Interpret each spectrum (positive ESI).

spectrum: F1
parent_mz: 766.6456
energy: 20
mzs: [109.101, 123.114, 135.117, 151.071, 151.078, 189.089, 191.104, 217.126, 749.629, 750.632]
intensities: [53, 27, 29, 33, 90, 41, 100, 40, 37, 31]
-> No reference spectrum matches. No formula scored well. By mass alone: 109.101 C8H13+. It comes off at 7.1 min.

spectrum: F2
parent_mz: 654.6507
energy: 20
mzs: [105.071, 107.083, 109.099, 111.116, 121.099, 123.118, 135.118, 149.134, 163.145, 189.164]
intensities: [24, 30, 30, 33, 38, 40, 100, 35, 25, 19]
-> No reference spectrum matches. No formula scored well. By mass alone: 123.118 C9H15+, 111.116 C8H15+, 105.071 C8H9+. It comes off at 7.1 min.

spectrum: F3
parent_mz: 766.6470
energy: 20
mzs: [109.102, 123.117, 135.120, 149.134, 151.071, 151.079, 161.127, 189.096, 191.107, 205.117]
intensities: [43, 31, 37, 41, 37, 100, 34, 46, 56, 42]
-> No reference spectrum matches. No formula scored well. By mass alone: 149.134 C11H17+, 123.117 C9H15+, 109.102 C8H13+. It comes off at 7.1 min.

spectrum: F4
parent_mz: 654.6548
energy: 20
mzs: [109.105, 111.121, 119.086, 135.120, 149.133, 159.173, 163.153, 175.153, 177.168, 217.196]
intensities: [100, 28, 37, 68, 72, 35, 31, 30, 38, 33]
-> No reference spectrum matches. No formula scored well. By mass alone: 149.133 C11H17+, 119.086 C9H11+. It comes off at 7.1 min.

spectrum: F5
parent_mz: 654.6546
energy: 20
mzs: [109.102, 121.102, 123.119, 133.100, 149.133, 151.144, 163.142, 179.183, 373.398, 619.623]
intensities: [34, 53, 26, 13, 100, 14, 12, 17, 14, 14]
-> Ion formula probably C45H84NO+. It comes off at 7.1 min.
Peak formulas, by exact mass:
- 109.102: C8H13+
- 149.133: C11H17+
- 619.623: C45H79+ loss of H2O + NH3

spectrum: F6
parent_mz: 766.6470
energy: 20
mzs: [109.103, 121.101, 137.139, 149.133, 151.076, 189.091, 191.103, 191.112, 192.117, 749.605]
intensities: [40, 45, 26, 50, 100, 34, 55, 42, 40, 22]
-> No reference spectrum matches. No formula scored well. By mass alone: 149.133 C11H17+, 109.103 C8H13+. It comes off at 7.1 min.

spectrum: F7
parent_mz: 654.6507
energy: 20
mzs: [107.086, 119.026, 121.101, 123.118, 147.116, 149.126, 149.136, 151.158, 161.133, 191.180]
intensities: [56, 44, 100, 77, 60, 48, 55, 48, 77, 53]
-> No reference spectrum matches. Candidate ion formulas, none certain: C45H84NO+, score 0.32. By mass alone: 161.133 C12H17+, 123.118 C9H15+, 107.086 C8H11+. It comes off at 7.1 min.

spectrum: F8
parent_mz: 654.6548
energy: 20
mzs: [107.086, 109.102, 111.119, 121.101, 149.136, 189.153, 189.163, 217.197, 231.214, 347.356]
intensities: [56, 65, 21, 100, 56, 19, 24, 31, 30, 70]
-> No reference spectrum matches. Candidate ion formulas, none certain: C45H84NO+, score 0.72. If right, neutral C45H80O, [M+NH4]+. If C45H84NO+: fragment formulas: 217.197 C16H25+, 109.102 C8H13+, 107.086 C8H11+. It comes off at 7.1 min.

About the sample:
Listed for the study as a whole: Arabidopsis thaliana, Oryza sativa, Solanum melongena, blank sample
MS platform: Waters XEVO-G2QTOF
Project: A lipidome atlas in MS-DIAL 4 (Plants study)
